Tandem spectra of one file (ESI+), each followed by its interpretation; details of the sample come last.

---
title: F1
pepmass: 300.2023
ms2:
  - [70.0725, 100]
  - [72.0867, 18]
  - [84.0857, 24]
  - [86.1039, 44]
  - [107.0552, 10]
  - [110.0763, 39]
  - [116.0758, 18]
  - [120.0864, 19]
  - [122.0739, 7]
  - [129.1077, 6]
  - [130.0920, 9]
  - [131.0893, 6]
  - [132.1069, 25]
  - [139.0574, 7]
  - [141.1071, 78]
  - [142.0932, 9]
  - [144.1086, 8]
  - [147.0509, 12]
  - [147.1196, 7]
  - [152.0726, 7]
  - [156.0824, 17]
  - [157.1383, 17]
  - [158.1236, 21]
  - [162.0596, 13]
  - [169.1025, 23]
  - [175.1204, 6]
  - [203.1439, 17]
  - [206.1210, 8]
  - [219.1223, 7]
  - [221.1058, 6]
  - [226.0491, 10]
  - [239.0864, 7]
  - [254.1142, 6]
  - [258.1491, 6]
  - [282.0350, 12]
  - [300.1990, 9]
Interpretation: Unknown. Retention time: 2.9 min.

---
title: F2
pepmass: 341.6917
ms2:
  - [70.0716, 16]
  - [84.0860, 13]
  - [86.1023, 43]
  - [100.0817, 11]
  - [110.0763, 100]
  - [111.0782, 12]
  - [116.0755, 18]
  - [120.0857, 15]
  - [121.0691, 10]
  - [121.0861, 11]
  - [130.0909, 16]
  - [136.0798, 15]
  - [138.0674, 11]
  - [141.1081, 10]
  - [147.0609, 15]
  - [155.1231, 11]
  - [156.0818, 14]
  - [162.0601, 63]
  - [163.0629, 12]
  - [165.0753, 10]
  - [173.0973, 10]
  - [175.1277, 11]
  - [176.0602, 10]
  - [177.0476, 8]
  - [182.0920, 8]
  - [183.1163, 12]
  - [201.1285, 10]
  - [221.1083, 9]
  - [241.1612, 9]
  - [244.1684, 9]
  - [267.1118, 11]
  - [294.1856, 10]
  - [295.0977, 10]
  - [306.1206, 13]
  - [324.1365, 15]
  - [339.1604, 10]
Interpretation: Low-mass fragments fit 121.0861 C5H13O3+. Retention time: 3.0 min.

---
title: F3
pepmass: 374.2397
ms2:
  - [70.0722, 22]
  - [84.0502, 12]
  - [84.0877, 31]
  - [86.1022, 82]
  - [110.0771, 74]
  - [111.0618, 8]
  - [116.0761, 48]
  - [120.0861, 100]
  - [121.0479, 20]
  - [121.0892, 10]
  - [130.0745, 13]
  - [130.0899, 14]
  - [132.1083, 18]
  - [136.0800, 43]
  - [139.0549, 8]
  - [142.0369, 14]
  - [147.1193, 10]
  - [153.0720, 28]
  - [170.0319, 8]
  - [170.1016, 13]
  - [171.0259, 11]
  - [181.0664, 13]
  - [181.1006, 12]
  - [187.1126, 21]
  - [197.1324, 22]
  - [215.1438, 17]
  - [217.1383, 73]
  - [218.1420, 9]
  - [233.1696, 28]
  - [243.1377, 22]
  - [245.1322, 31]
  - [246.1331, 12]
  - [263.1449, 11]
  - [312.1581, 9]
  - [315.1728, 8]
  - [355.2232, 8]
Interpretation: No annotation. Retention time: 3.5 min.

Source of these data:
Source: Mus musculus
Instrument: impact
Material: feces
Time: day 0 post-infection
Extract: 50% methanol
Method: LC-MS C18 positive ESI, maXis Impact
Health: healthy
Infection phase: pre
Treatment: uninfected control
Latitude and longitude as deposited: 32.84 N, 117.26 W
